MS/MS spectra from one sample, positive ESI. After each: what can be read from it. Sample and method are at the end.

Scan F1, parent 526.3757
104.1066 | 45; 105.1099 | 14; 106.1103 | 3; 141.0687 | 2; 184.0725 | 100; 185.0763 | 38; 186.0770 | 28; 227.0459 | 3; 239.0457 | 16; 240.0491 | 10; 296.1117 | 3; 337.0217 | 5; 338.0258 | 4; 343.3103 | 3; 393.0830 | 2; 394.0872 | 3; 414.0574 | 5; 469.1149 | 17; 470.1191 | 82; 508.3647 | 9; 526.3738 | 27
Composition C26H55NO7P+; not identified further. What was isolated is the M+2 isotope of that ion. Retention time: 23.7 min.

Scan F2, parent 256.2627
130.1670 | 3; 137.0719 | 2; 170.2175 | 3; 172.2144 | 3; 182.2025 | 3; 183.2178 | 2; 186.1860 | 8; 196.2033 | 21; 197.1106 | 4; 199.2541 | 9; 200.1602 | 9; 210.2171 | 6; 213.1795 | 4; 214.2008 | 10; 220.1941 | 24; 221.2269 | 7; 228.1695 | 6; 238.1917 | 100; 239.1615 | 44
Ion formula probably C16H34NO+. Some main peaks are unassigned, so the spectrum may be mixed. Retention time: 22.6 min.

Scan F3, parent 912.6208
99.0437 | 3; 111.0437 | 4; 133.0854 | 2; 171.1374 | 95 C10H19O2+; 199.1684 | 5 C12H23O2+; 227.1997 | 100 C14H27O2+; 309.2777 | 18 C20H37O2+
Ion formula probably C46H90NO16+. Confidence 0.57. Retention time: 23.9 min.

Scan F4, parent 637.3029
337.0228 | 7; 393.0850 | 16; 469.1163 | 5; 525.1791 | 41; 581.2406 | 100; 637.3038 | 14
Precursor loses C4H8 to 581.2406. Candidate ion formulas, none certain: C27H50NaO15+ 0.40. Retention time: 22.8 min.

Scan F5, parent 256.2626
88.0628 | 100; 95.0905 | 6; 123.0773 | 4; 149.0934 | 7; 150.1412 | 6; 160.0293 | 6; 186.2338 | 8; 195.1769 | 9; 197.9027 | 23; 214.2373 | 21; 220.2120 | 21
Ion formula probably C16H34NO+. Some main peaks are unassigned, so the spectrum may be mixed. Retention time: 23.6 min.

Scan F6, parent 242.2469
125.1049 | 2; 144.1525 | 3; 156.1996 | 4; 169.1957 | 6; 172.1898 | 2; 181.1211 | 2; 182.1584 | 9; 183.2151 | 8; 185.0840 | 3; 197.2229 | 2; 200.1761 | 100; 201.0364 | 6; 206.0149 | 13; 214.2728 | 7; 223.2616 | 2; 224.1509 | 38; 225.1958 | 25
Ion formula probably C15H32NO+. A better scan would help confirm this. Some main peaks are unassigned, so the spectrum may be mixed. Retention time: 22.5 min.

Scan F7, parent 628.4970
97.1010 | 6 C7H13+; 103.0387 | 3; 111.1166 | 4 C8H15+; 117.0907 | 11 C6H13O2+; 131.0699 | 3; 133.0854 | 100 C6H13O3+; 177.1116 | 29 C8H17O4+; 197.2254 | 2; 221.1371 | 3; 241.2154 | 5 C15H29O2+; 241.2510 | 2; 242.2186 | 4; 285.2778 | 4; 309.2780 | 5 C20H37O2+; 460.4099 | 4; 583.5147 | 15
C32H70NO10+; most likely C32H66O10 as [M+NH4]+. No structure assigned. Likely class: Organooxygen compounds. Confidence 0.98. Retention time: 22.4 min.
Possible structures for C32H66O10 [M+NH4]+ (probability): 30% CCCCCCCCCCCCCCOCCOCCOCCOCCOCCOCCOCCOCCOCCO | 70% other

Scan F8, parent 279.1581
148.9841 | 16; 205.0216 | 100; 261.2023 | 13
Ion formula probably C16H23O4+. Some main peaks are unassigned, so the spectrum may be mixed. Retention time: 23.8 min.

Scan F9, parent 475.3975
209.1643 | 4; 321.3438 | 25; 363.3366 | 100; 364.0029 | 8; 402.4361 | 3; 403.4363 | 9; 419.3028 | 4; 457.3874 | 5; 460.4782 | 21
Candidate ion formulas, none certain: C28H51N4O2+ 0.26. Retention time: 22.7 min.

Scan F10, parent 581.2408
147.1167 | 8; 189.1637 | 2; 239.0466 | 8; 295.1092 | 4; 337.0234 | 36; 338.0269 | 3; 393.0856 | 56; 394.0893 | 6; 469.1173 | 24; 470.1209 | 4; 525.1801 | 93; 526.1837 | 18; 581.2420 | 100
Precursor loses C4H8 to 525.1801. Small ions: 147.1167 C11H15+. Retention time: 22.9 min.

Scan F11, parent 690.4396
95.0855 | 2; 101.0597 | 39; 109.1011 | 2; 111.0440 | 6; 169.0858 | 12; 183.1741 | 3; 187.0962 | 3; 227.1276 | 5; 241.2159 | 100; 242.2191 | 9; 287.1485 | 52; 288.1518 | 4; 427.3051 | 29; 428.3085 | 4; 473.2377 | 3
Candidate ion formulas, none certain: C35H64NO12+ 0.72. If right, neutral C35H60O12, [M+NH4]+. Assuming C35H64NO12+: assigned ions: 427.3051 C24H43O6+, 287.1485 C14H23O6+, 241.2159 C15H29O2+, 227.1276 C12H19O4+, 169.0858 C9H13O3+, 111.0440 C6H7O2+, 101.0597 C5H9O2+. Retention time: 23.5 min.

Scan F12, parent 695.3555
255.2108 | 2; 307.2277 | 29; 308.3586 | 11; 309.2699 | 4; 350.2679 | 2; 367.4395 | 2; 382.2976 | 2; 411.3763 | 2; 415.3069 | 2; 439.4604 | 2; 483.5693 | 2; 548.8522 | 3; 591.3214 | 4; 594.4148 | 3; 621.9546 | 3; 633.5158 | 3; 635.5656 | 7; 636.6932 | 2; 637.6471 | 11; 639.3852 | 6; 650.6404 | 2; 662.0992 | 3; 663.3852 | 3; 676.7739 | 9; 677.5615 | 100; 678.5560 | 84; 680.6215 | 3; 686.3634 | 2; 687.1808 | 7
Ion formula probably C35H57N2O8P2+. This ion alone may not settle the call. Some main peaks are unassigned, so the spectrum may be mixed. Retention time: 22.9 min.

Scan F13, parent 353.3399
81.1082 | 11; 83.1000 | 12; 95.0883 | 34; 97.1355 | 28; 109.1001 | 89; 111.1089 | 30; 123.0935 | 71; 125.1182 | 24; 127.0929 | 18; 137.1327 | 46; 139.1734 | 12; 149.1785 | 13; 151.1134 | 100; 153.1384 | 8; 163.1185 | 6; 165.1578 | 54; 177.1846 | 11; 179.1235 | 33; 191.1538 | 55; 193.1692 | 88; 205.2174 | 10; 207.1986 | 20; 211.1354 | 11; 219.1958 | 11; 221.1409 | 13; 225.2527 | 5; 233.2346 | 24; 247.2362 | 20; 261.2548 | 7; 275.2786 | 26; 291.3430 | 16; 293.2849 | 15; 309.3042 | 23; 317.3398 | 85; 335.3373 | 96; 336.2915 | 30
Composition C23H45O2+; not identified further. A better scan would help confirm this. Some main peaks are unassigned, so the spectrum may be mixed. Retention time: 23.7 min.

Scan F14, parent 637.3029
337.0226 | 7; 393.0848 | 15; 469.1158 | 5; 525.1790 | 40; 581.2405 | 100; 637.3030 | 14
Precursor loses C4H8 to 581.2405. Candidate ion formulas, none certain: C27H50NaO15+ 0.41. Retention time: 23.8 min.

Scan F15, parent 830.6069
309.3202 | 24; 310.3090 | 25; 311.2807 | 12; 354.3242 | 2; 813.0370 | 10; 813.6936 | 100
Ion formula probably C42H86NO14+. What was isolated is the M+2 isotope of that ion. Retention time: 23.6 min.

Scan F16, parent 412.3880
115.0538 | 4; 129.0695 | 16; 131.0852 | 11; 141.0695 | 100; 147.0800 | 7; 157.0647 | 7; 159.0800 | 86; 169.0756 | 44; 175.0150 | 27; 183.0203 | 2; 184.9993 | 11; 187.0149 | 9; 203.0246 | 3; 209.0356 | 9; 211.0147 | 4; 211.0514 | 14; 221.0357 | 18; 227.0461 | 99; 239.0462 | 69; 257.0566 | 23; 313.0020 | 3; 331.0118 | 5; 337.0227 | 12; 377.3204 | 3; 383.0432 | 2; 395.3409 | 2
Small ions: 141.0695 C11H9+, 131.0852 C10H11+, 129.0695 C10H9+. Retention time: 23.3 min.

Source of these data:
Species: Homo sapiens
MS platform: LTQ Orbitrap Velos
Time: 0 h
Treatment: icMERS-CoV infection
Method: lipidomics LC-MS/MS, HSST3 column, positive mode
Material: primary lung fibroblasts
Study: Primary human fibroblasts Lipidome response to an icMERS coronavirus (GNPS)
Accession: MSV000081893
